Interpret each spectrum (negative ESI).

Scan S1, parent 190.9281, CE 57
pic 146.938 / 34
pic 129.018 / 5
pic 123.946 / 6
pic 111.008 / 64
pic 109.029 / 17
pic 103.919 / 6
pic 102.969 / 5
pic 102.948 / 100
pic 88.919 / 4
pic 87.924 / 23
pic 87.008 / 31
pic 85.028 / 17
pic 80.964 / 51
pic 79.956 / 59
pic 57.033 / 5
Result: Likely inorganic or metal-containing ion. The spectrum may be mixed. Elutes at 1.9 min.

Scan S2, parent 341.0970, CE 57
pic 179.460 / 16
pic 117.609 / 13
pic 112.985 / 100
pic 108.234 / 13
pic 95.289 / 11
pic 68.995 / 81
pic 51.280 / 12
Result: [M+CF3COO]- of C10H16N2O4; a weak lead is Pyroglutamylvaline, CC(C)C(NC(=O)C1CCC(=O)N1)C(=O)O or something close to it. Class: Carboxylic acids and derivatives. This ion alone may not settle the call. Elutes at 1.9 min.
Fragment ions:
- m/z 112.985 C2F3O2-
- m/z 68.995 CF3-

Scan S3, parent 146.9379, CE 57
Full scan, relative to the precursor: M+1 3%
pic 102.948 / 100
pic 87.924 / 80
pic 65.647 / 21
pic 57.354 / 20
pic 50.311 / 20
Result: Reads as iron adduct ion (FeC2H3O4-). Elutes at 1.9 min.

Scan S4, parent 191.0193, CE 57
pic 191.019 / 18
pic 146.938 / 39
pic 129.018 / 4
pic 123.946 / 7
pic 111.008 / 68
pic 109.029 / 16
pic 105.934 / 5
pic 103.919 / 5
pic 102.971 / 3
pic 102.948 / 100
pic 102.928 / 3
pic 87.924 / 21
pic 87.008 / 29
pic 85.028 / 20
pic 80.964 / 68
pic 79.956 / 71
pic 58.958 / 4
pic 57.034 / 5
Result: Composition C6H7O7-; not identified further. Some main peaks are unassigned, so the spectrum may be mixed. The spectrum may be mixed. Elutes at 1.9 min.

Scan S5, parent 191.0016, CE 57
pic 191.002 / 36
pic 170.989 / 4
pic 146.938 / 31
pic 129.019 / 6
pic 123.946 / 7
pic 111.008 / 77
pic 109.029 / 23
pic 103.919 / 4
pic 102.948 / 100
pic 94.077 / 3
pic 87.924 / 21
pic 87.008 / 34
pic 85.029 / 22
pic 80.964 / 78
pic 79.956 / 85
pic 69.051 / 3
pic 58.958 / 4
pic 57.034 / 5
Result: Ion formula probably C6H7O5S-. The spectrum may be mixed. Elutes at 1.9 min.
Fragment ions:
- m/z 191.002 C6H7O5S- precursor
- m/z 129.019 C5H5O4- loss of CH2OS
- m/z 111.008 C5H3O3- loss of CH4O2S
- m/z 109.029 C6H5O2- loss of H2O3S
- m/z 87.008 C3H3O3-
- m/z 85.029 C4H5O2-
- m/z 80.964 HO3S-
- m/z 57.034 C3H5O-

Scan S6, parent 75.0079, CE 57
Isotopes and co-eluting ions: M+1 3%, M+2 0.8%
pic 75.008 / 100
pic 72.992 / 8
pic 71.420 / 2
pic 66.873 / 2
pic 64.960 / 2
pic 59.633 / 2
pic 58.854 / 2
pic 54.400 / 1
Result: Composition C2H3O3-; not identified further. This scan alone may not settle the call. Elutes at 1.9 min.

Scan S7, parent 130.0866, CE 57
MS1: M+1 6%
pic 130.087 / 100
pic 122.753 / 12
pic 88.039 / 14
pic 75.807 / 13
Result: Composition C6H12NO2-; not identified further. This scan alone may not settle the call. Elutes at 1.9 min.

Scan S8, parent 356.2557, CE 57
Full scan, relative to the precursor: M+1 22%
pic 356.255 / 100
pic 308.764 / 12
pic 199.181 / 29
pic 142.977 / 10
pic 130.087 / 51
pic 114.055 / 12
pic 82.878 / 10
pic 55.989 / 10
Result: Ion formula probably C18H34N3O4-. Elutes at 1.9 min.
Structure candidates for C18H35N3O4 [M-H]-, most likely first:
- Leu-leu-leu, CC(C)CC(N)C(=O)NC(CC(C)C)C(=O)NC(CC(C)C)C(=O)O, p=8%
- Ile-Ile-Ile, CCC(C)C(N)C(=O)NC(C(=O)NC(C(=O)O)C(C)CC)C(C)CC, p=5%
- Leu-Ile-Ile, CCC(C)C(NC(=O)C(NC(=O)C(N)CC(C)C)C(C)CC)C(=O)O, p=4%
- not listed, p=83%
Fragment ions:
- m/z 356.255 C18H34N3O4- precursor
- m/z 199.181 C11H23N2O-
- m/z 130.087 C6H12NO2-
- m/z 114.055 C5H8NO2-

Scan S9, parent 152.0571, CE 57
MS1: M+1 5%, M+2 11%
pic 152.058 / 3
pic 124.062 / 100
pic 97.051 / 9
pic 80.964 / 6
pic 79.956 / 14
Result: Ion formula probably C5H6N5O-. Elutes at 1.9 min.

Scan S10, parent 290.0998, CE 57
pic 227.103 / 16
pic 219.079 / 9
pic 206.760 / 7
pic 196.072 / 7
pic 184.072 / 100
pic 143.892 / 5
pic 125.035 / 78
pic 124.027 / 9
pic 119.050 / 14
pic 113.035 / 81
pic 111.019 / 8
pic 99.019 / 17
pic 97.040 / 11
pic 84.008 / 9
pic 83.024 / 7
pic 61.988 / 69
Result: Ranked ion formulas (unconfirmed): C10H16N3O7- 0.29. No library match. The spectrum may be mixed. Elutes at 1.9 min.

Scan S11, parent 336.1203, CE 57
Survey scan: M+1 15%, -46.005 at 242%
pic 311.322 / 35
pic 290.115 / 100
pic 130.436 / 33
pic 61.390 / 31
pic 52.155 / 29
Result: Ion formula probably C15H18N3O6-. This scan alone may not settle the call. Some main peaks are unassigned, so the spectrum may be mixed. Elutes at 1.9 min.

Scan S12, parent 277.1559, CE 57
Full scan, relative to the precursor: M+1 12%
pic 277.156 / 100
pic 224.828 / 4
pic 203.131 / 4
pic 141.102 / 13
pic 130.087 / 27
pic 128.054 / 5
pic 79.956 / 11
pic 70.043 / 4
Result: [M-H]- of C15H22N2O3; a weak lead is H-Phe-Leu-OH, CC(C)CC(NC(=O)C(N)Cc1ccccc1)C(=O)O or something close to it. Class: Carboxylic acids and derivatives. Elutes at 1.9 min.
Structure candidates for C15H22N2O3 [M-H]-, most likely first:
- H-Phe-Leu-OH, CC(C)CC(NC(=O)C(N)Cc1ccccc1)C(=O)O, p=14%
- Phenylalanylisoleucine, CCC(C)C(NC(=O)C(N)Cc1ccccc1)C(=O)O, p=13%
- not listed, p=73%
Fragment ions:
- m/z 277.156 C15H21N2O3- precursor
- m/z 141.102 C7H13N2O-
- m/z 130.087 C6H12NO2-

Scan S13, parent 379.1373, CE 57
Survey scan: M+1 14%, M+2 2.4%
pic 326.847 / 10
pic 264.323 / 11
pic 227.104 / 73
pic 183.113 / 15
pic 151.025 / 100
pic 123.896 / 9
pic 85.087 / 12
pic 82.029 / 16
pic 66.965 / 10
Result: Ranked ion formulas (unconfirmed): C14H23N2O10- 0.12. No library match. Elutes at 1.9 min.

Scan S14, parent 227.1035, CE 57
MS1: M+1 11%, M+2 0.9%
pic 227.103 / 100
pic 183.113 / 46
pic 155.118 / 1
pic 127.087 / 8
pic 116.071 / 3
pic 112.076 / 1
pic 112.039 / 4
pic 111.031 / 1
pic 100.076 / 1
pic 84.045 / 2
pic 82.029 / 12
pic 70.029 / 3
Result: Likely Pyroglutamylvaline, CC(C)C(NC(=O)C1CCC(=O)N1)C(=O)O or a close isomer (C10H16N2O4, [M-H]-). Class: Carboxylic acids and derivatives. Elutes at 1.9 min.
Structure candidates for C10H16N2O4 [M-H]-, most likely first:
- Pyroglutamylvaline, CC(C)C(NC(=O)C1CCC(=O)N1)C(=O)O, p=85%
- 2-[(5-oxopyrrolidine-2-carbonyl)amino]pentanoic acid, CCCC(NC(=O)C1CCC(=O)N1)C(=O)O, p=4%
- not listed, p=11%
Fragment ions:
- m/z 227.103 C10H15N2O4- precursor
- m/z 183.113 C9H15N2O2- loss of CO2
- m/z 127.087 C6H11N2O-
- m/z 116.071 C5H10NO2-
- m/z 112.039 C5H6NO2-
- m/z 82.029 C4H4NO-
- m/z 70.029 C3H4NO-

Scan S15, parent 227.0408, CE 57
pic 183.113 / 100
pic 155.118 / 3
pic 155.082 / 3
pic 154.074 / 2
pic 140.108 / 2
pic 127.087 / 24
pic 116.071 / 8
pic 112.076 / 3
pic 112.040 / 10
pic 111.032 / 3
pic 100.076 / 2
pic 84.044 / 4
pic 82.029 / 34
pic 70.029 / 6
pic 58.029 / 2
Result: Ion formula probably C7H7N4O5-. This ion alone may not settle the call. The spectrum may be mixed. Elutes at 1.9 min.

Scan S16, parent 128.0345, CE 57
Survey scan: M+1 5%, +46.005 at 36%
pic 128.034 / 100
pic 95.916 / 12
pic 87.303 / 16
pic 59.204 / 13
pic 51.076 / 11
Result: Ion formula probably C5H6NO3-. This scan alone may not settle the call. Elutes at 1.9 min.

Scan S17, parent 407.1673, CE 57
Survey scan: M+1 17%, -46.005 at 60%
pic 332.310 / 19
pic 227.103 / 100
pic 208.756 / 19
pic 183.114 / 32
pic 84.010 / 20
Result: Losses from the precursor: C6H12O6 to 227.103. Ranked ion formulas (unconfirmed): C16H27N2O10- 0.31. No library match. Elutes at 1.9 min.

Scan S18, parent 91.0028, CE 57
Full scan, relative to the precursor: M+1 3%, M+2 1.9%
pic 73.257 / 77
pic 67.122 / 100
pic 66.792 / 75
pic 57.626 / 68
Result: Likely inorganic or metal-containing ion. This scan alone may not settle the call. Elutes at 1.9 min.

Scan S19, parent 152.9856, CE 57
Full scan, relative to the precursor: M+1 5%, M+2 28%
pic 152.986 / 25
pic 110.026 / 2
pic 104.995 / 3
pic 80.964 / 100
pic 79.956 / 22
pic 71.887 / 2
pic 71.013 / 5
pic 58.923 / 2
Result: [M-H]- of C3H6O5S; best candidate, uncertain: 3-Sulfopropanoic acid, O=C(O)CCS(=O)(=O)O. Class: Organic sulfonic acids and derivatives. Elutes at 1.9 min.
Structure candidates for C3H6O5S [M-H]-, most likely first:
- 3-Sulfopropanoic acid, O=C(O)CCS(=O)(=O)O, p=58%
- 3-hydroxy-2-oxopropane-1-sulfonic acid, O=C(CO)CS(=O)(=O)O, p=5%
- not listed, p=37%
Fragment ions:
- m/z 152.986 C3H5O5S- precursor
- m/z 80.964 HO3S- loss of C3H4O2
- m/z 71.013 C3H3O2- loss of H2O3S

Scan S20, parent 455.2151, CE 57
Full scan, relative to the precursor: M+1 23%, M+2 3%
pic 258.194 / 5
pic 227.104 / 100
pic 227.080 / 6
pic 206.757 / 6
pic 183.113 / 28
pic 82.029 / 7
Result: Ion formula probably C20H31N4O8-. Elutes at 1.9 min.
Fragment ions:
- m/z 258.194 C16H24N3-
- m/z 183.113 C9H15N2O2-
- m/z 82.029 C4H4NO-

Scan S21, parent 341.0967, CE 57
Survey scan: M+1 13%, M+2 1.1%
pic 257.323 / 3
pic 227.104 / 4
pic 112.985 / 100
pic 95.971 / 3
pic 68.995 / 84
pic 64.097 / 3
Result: [M+CF3COO]- of C10H16N2O4; a weak lead is Pyroglutamylvaline, CC(C)C(NC(=O)C1CCC(=O)N1)C(=O)O or something close to it. Class: Carboxylic acids and derivatives. This ion alone may not settle the call. Elutes at 1.9 min.
Fragment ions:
- m/z 112.985 C2F3O2-
- m/z 68.995 CF3-

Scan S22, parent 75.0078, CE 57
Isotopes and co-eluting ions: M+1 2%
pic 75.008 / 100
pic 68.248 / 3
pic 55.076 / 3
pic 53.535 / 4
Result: Ion formula probably C2H3O3-. This scan alone may not settle the call. Elutes at 2.0 min.

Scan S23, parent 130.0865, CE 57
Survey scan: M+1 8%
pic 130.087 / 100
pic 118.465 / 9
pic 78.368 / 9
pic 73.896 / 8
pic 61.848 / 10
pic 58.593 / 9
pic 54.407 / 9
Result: Ion formula probably C6H12NO2-. This scan alone may not settle the call. Elutes at 2.0 min.

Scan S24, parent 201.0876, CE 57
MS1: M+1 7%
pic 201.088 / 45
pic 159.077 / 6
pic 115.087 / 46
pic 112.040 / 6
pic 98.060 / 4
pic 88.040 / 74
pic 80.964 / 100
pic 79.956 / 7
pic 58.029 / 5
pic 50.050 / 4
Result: Composition C8H13N2O4-; not identified further. Class: Carboxylic acids and derivatives. Elutes at 2.0 min.
Fragment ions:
- m/z 201.088 C8H13N2O4- precursor
- m/z 159.077 C6H11N2O3- loss of C2H2O
- m/z 115.087 C5H11N2O- loss of C3H2O3
- m/z 112.040 C5H6NO2- loss of C3H7NO2
- m/z 98.060 C5H8NO-
- m/z 88.040 C3H6NO2-
- m/z 58.029 C2H4NO-

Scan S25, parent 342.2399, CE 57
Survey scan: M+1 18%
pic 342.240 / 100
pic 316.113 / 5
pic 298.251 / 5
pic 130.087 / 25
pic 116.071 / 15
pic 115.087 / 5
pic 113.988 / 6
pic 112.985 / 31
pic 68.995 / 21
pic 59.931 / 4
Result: C17H32N3O4-; most likely C17H33N3O4 as [M-H]-. No structure assigned. Elutes at 2.0 min.

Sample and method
MS platform: Thermo Q Exactive HF hybrid Orbitrap
Treatment: Mirtazapine
Medium: Brain Heart Infusion
Dose: 20 µM
Material: bacterial growth medium
Run type: medium control
Sample: sample source: bacterial growth media
Dataset: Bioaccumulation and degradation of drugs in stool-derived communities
